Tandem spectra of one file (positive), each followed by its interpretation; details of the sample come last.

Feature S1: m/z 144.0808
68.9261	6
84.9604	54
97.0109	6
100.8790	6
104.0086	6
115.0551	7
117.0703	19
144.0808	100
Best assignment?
The ion is C10H10N+. Possibly formed in the source. tR 6.1 min.

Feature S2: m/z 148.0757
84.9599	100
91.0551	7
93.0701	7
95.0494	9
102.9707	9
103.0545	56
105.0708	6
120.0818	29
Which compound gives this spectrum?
The ion is C9H10NO+. Some main peaks are unassigned, so the spectrum may be mixed. tR 6.2 min.

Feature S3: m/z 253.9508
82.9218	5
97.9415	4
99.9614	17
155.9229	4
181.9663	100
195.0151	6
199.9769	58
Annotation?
Likely inorganic or metal-containing ion. tR 6.7 min.

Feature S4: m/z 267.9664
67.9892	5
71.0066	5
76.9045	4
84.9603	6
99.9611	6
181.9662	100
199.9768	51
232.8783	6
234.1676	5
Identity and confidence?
Likely inorganic or metal-containing ion. tR 6.7 min.

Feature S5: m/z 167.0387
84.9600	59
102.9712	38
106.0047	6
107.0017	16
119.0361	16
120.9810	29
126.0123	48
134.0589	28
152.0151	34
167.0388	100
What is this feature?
The ion is C6H7N4S+. tR 7.6 min.

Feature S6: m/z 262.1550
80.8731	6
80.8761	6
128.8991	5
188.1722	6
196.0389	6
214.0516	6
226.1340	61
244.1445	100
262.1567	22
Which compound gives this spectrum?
Ion formula probably C14H20N3O2+. tR 7.6 min.
Fragment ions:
  226.1340 = C14H16N3+ (loss of 2 H2O)
  244.1445 = C14H18N3O+ (loss of H2O)
  262.1567 = C14H20N3O2+ (precursor)

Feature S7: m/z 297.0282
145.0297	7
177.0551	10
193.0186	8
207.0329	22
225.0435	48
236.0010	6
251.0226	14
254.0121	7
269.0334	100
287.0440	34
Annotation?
Mass differences fit CO to 269.0334, CH2O2 to 251.0226. tR 7.7 min.

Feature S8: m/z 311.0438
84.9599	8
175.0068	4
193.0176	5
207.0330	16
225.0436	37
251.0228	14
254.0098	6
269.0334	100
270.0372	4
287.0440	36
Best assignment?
Likely metal adduct ion. tR 7.7 min.

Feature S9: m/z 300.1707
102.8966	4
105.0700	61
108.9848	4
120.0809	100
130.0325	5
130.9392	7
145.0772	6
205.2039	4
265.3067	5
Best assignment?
Ion C17H22N3O2+, likely [M+H]+ of C17H21N3O2; structure open. tR 7.7 min.
Fragment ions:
  105.0700 = C8H9+
  120.0809 = C8H10N+
  145.0772 = C9H9N2+

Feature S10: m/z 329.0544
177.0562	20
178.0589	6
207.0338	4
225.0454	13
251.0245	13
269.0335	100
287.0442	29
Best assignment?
Mass differences fit C2H2O to 287.0442, C2H4O2 to 269.0335. tR 7.7 min.

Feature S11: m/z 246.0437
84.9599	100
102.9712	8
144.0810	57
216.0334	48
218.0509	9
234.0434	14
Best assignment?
Mass differences fit CH2O to 216.0334. tR 8.0 min.

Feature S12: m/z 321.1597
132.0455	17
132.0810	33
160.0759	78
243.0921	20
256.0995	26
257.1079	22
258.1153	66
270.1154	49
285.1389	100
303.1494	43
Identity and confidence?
Tentatively OCCc1c(-c2[nH]c3ccccc3c2CCO)[nH]c2ccccc12 (C20H20N2O2, [M+H]+). Class: Indoles and derivatives. tR 8.0 min.
Fragment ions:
  132.0455 = C8H6NO+
  132.0810 = C9H10N+
  160.0759 = C10H10NO+
  243.0921 = C17H11N2+ (loss of C3H10O2)
  256.0995 = C18H12N2+•
  257.1079 = C18H13N2+ (loss of C2H8O2)
  258.1153 = C18H14N2+•
  270.1154 = C19H14N2+•
  285.1389 = C20H17N2+ (loss of 2 H2O)
  303.1494 = C20H19N2O+ (loss of H2O)
Possible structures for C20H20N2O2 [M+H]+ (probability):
  0.51 OCCc1c(-c2[nH]c3ccccc3c2CCO)[nH]c2ccccc12
  0.03 CC(O)(c1[nH]c2ccccc2c1CCO)c1c[nH]c2ccccc12 (in silico)
  0.46 none of these

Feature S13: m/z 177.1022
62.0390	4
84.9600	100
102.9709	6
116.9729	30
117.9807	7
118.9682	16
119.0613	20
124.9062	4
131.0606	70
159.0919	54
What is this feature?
Ion C10H13N2O+, likely [M+H]+ of C10H12N2O; structure open. Some main peaks are unassigned, so the spectrum may be mixed. tR 8.1 min.

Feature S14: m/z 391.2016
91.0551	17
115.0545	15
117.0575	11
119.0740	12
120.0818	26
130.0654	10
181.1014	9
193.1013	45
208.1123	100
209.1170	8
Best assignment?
Ion C24H27N2O3+, likely [M+H]+ of C24H26N2O3; structure open. tR 8.2 min.
Fragment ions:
  91.0551 = C7H7+
  115.0545 = C9H7+
  117.0575 = C8H7N+•
  119.0740 = C8H9N+•
  120.0818 = C8H10N+
  130.0654 = C9H8N+
  181.1014 = C14H13+
  193.1013 = C15H13+
  208.1123 = C15H14N+
Possible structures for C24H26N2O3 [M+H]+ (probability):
  0.25 COc1ccc(C)cc1NC(=O)C(NCC(O)c1ccccc1)c1ccccc1
  0.05 O=C(O)C(Cc1ccccc1)NC(c1ccccc1)C(Cc1ccccc1)NO (in silico)
  0.70 none of these

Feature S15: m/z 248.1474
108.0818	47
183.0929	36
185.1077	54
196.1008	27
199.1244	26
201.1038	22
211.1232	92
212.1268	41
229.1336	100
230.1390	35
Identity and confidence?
The ion is C14H19N2O2+. Class: Azoles. The selected precursor is its M+1 isotope peak. tR 8.4 min.

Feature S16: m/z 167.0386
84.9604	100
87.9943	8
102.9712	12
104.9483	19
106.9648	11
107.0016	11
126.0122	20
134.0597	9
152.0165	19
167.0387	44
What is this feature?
The ion is C6H7N4S+. Some main peaks are unassigned, so the spectrum may be mixed. tR 8.4 min.

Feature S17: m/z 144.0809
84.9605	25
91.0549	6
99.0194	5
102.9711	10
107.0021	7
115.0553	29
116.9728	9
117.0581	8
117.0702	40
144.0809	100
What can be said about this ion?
The ion is C10H10N+. A better scan would help confirm this. tR 8.7 min.

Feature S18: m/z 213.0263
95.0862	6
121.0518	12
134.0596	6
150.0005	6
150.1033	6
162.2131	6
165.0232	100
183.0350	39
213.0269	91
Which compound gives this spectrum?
Ion C7H9N4S2+, likely [M+H]+ of C7H8N4S2; structure open. tR 8.8 min.
Fragment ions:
  121.0518 = C5H5N4+ (loss of C2H4S2)
  165.0232 = C6H5N4S+ (loss of CH4S)
  213.0269 = C7H9N4S2+ (precursor)
Possible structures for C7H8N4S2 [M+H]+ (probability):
  0.11 4,7-bis(methylsulfanyl)-1H-imidazo[4,5-d]pyridazine, CSc1nnc(SC)c2[nH]cnc12
  0.89 none of these

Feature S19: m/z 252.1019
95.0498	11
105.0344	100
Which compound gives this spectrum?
Ion formula probably C16H14NO2+. tR 8.8 min.
Fragment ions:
  95.0498 = C6H7O+
  105.0344 = C7H5O+

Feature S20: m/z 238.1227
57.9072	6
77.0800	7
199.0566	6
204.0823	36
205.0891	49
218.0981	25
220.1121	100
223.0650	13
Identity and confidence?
Ion C16H16NO+, likely [M+H]+ of C16H15NO; structure open. tR 9.1 min.
Fragment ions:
  205.0891 = C15H11N+•
  220.1121 = C16H14N+ (loss of H2O)

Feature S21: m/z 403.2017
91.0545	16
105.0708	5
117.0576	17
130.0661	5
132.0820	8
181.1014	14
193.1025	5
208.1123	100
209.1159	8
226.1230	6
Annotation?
Ion formula probably C25H27N2O3+. tR 9.3 min.
Fragment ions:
  91.0545 = C7H7+
  105.0708 = C8H9+
  117.0576 = C8H7N+•
  130.0661 = C9H8N+
  132.0820 = C9H10N+
  181.1014 = C14H13+
  193.1025 = C15H13+
  208.1123 = C15H14N+
  226.1230 = C15H16NO+

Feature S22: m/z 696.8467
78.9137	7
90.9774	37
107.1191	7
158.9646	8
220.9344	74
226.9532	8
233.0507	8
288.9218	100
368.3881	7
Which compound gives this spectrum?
Likely inorganic or metal-containing ion. tR 9.7 min.

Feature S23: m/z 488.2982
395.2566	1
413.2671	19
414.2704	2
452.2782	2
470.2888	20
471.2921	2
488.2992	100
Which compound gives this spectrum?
[M+Na]+ of C26H43NO6; probably glycocholic acid, CC(CCC(=O)NCC(=O)O)C1CCC2C3C(O)CC4CC(O)CCC4(C)C3CC(O)C12C or a near isomer. Class: Steroids and steroid derivatives. tR 9.8 min.
Fragment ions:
  395.2566 = C24H36NaO3+ (loss of C2H7NO3)
  413.2671 = C24H38NaO4+ (loss of C2H5NO2)
  470.2888 = C26H41NNaO5+ (loss of H2O)
  488.2992 = C26H43NNaO6+ (precursor)
Possible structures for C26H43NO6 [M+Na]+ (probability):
  0.39 glycocholic acid, CC(CCC(=O)NCC(=O)O)C1CCC2C3C(O)CC4CC(O)CCC4(C)C3CC(O)C12C
  0.11 CC(CCC(=O)NCC(=O)O)C1CCC2C3CC(O)C4CC(O)CCC4(C)C3CC(O)C12C
  0.05 CC(CCC(=O)NCC(=O)O)C1CCC2C3(O)CCC4CC(O)CCC4(C)C3CC(O)C12C
  0.45 none of these

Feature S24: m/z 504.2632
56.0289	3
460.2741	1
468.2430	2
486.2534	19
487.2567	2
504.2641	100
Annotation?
Mass differences fit H2O to 486.2534. Tentative formulas, best first: C24H42NO8S+ (score 0.79, explains 67%). Top candidate: [M+H]+ of C24H41NO8S. If C24H42NO8S+: assigned ions: 486.2534 C24H40NO7S+, 468.2430 C24H38NO6S+, 460.2741 C23H42NO6S+. tR 9.8 min.

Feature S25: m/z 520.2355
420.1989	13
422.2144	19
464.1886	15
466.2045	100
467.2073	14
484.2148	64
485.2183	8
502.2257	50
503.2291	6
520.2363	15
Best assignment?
Mass differences fit H2O to 502.2257, 2 H2O to 484.2148, 3 H2O to 466.2045. tR 9.8 min.

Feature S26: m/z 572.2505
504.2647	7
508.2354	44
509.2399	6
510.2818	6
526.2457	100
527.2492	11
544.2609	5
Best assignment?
Mass differences fit CH2O2 to 526.2457, CH2O2 + H2O to 508.2354. Tentative formulas, best first: C25H43NNaO10S+ (score 0.20, explains 73%). tR 9.8 min.

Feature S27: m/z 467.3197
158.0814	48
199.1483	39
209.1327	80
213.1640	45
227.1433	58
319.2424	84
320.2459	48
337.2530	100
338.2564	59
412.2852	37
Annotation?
[M+H]+ of C26H43NO6, probably glycocholic acid, CC(CCC(=O)NCC(=O)O)C1CCC2C3C(O)CC4CC(O)CCC4(C)C3CC(O)C12C. Class: Steroids and steroid derivatives. The selected precursor is its M+1 isotope peak. tR 9.8 min.

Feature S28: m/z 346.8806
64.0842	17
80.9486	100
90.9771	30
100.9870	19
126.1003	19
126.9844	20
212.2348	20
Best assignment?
Likely inorganic or metal-containing ion. tR 11.7 min.

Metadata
Acquired on: Thermo Fusion
Run type: standard
Material: metabolite standards
Dataset: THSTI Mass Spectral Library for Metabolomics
Tags: metabolomics, standards
